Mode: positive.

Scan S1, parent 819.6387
184.073 [2817] [C5H15NO4P+]
185.077 [347]
760.584 [824]
761.589 [10000] [C46H82O6P+ (loss of C2H6N2)]
782.560 [289]
What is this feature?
Tentatively the lipid SM 43:6;O2 (C48H87N2O6P, [M+H]+). Eluted at 406 s.

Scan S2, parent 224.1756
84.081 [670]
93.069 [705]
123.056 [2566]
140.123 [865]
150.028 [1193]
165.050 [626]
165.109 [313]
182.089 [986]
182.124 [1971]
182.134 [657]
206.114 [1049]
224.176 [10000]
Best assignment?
Fragments with one fitting formula: 93.069 C7H9+, 84.081 C5H10N+. Commonly read as 84.081 (lysine or pipecolate immonium), though other structures fit. Eluted at 300 s.

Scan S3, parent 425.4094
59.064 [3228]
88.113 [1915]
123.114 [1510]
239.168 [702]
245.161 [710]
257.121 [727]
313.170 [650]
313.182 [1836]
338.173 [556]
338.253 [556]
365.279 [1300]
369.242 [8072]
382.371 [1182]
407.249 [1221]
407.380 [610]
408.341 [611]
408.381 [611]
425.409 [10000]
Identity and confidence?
Fragments with one fitting formula: 88.113 C5H14N+. Eluted at 295 s.

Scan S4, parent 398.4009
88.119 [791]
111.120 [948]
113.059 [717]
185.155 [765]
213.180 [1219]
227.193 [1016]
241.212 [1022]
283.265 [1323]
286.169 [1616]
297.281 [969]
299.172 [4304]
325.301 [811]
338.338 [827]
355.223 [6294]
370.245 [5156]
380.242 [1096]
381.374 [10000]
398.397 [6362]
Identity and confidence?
Tentative composition C25H52NO2+. This scan alone may not settle the call. Eluted at 303 s.

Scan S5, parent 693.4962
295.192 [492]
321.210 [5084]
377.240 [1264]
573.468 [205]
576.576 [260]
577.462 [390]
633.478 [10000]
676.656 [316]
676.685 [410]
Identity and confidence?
Losses from the precursor: C2H4O2 to 633.478. Candidate ion formulas, none certain: C39H70N2O6P+ 0.15. Eluted at 480 s.

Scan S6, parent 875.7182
184.073 [1317] [C5H15NO4P+]
787.618 [296]
788.616 [10000] [C44H87NO8P+ (loss of C5H13N)]
816.636 [225]
817.654 [461]
What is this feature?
Tentatively the lipid PC 41:1 (C49H96NO8P, [M+NH4]+). Eluted at 465 s.

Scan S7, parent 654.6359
59.062 [86]
264.266 [494]
282.276 [369]
300.288 [299]
318.301 [249] [C18H40NO3+]
339.290 [770] [C21H39O3+]
354.379 [123]
355.289 [432]
355.318 [547]
357.319 [123]
396.391 [74]
409.340 [94]
561.577 [88]
618.626 [444]
619.560 [1075]
636.631 [3008] [C41H82NO3+ (loss of H2O)]
637.565 [259]
654.636 [10000] [C41H84NO4+ (precursor)]
Which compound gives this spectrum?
Tentative composition C41H84NO4+. This scan alone may not settle the call. Eluted at 500 s.

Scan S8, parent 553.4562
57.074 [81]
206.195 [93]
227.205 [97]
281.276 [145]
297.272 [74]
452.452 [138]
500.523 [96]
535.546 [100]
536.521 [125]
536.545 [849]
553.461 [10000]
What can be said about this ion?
Tentative composition C35H62NaO3+. Another ion of the same compound would help confirm this. Eluted at 492 s.

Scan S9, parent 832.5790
184.073 [490]
649.517 [1202]
670.631 [64]
691.598 [76]
773.512 [1315] [C43H75NaO8P+ (loss of C3H9N)]
774.637 [105]
774.665 [75]
829.924 [59]
832.585 [10000] [C46H84NNaO8P+ (precursor)]
What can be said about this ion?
Ion C46H84NNaO8P+, likely [M+Na]+ of C46H84NO8P; structure open. Class: Glycerophospholipids. Eluted at 458 s.

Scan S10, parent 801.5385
184.073 [482] [C5H15NO4P+]
443.260 [74]
501.761 [57]
502.332 [1254] [C26H49NO6P+]
503.322 [93]
503.343 [57]
524.323 [73]
526.315 [58] [C24H49NO9P+]
599.509 [191]
600.514 [94]
661.411 [167] [C34H62O10P+]
661.435 [106]
664.272 [98]
742.550 [69]
761.461 [172]
782.575 [80]
801.549 [10000] [C42H78N2O10P+ (precursor)]
Best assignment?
Tentative composition C42H78N2O10P+. Eluted at 363 s.

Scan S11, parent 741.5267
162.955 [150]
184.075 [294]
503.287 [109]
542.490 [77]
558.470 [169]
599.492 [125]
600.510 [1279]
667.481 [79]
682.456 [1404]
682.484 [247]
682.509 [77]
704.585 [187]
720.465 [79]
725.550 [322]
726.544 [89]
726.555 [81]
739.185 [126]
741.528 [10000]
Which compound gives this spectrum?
Losses from the precursor: C3H9N to 682.456, C2H8NO4P to 600.510. Eluted at 352 s.

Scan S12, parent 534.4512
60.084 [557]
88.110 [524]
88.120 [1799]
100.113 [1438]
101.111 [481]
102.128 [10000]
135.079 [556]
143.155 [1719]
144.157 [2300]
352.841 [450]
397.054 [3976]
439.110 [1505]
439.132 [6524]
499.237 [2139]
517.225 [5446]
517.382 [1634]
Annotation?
Fragments with one fitting formula: 143.155 C8H19N2+, 102.128 C6H16N+, 100.113 C6H14N+. Eluted at 304 s.

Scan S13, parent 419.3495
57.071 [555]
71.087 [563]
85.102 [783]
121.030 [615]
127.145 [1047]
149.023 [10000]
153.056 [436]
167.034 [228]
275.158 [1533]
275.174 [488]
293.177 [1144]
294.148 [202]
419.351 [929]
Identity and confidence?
Fragments with one fitting formula: 85.102 C6H13+, 57.071 C4H9+. Eluted at 300 s.

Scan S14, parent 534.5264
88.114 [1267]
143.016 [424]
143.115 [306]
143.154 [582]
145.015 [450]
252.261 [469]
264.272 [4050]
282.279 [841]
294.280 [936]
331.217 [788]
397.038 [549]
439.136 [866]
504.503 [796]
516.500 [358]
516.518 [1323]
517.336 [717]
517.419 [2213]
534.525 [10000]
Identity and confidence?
Losses from the precursor: H2O to 516.518. Fragments with one fitting formula: 143.154 C8H19N2+. Eluted at 510 s.

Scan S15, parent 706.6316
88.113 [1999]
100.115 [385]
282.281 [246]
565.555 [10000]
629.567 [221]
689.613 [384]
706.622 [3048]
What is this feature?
Candidate ion formulas, none certain: C44H84NO5+ 0.23. Eluted at 462 s.

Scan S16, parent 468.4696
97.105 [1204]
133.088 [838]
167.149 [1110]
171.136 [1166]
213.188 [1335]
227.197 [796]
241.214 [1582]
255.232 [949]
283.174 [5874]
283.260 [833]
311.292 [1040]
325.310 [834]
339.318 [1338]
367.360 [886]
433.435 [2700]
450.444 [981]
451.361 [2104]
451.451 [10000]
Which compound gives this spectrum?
Losses from the precursor: H2O + NH3 to 433.435. Eluted at 405 s.

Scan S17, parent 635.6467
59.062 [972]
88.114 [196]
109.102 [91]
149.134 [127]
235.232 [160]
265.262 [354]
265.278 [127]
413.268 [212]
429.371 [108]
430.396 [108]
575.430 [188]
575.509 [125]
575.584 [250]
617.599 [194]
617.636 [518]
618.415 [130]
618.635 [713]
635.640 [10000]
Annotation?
Losses from the precursor: H2O to 617.636. Fragments with one fitting formula: 109.102 C8H13+. Eluted at 528 s.

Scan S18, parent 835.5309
184.069 [224]
312.236 [243]
313.272 [944]
314.275 [406]
562.320 [261]
575.503 [10000] [C37H67O4+]
624.518 [481]
642.525 [884]
835.531 [2197] [C43H80O13P+ (precursor)]
Best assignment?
Ion C43H80O13P+, likely [M+H]+ of C43H79O13P; structure open. Class: Glycerophospholipids. Eluted at 309 s.

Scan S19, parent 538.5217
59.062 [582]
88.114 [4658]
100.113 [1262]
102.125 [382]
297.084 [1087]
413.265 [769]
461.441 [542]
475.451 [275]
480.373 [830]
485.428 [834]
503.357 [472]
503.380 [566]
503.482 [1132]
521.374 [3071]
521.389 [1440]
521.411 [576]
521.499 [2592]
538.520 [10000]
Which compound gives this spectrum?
Losses from the precursor: NH3 to 521.499. Fragments with one fitting formula: 100.113 C6H14N+. Eluted at 301 s.

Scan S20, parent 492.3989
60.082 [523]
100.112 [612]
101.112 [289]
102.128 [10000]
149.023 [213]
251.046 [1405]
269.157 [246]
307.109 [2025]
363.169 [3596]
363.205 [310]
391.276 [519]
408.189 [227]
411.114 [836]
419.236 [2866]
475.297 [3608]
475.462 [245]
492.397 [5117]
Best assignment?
Fragments with one fitting formula: 102.128 C6H16N+, 100.112 C6H14N+. Eluted at 446 s.

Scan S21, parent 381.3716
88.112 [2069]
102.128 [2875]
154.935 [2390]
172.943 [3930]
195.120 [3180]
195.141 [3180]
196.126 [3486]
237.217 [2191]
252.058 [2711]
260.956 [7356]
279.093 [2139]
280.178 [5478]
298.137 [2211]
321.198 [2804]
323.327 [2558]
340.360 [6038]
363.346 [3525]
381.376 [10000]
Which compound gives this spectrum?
Fragments with one fitting formula: 102.128 C6H16N+, 88.112 C5H14N+. Eluted at 321 s.

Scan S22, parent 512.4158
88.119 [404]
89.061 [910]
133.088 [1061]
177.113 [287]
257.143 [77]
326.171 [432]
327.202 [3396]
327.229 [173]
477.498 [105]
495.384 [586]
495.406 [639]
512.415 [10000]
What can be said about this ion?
Tentative composition C26H58NO8+. The call may need more than this one scan. Eluted at 497 s.

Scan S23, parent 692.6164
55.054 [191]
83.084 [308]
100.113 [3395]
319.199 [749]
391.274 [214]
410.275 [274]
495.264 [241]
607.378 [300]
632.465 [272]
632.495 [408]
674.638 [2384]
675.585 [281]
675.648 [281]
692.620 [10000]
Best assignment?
Fragments with one fitting formula: 100.113 C6H14N+, 55.054 C4H7+. Eluted at 457 s.

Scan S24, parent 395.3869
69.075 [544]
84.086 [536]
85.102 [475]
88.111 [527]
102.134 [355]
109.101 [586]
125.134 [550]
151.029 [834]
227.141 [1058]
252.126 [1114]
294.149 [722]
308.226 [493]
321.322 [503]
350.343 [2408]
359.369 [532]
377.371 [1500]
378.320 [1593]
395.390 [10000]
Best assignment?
Fragments with one fitting formula: 109.101 C8H13+, 85.102 C6H13+. Eluted at 313 s.

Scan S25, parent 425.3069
57.070 [538] [C4H9+]
59.069 [160]
123.114 [231]
149.094 [403]
197.097 [293] [C14H13O+]
205.149 [299]
240.136 [162]
240.152 [162]
257.119 [613] [C16H17O3+]
261.144 [253]
313.181 [5337] [C20H25O3+]
365.274 [1096]
369.243 [5625] [C24H33O3+ (loss of C4H8)]
407.378 [351]
408.377 [632]
425.306 [10000] [C28H41O3+ (precursor)]
Annotation?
Tentative composition C28H41O3+. Eluted at 306 s.

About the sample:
Organism or sample type: Mus musculus
Sample: enos background: +/+; material: plasma; health: diabetic; genotype: db/db
Title: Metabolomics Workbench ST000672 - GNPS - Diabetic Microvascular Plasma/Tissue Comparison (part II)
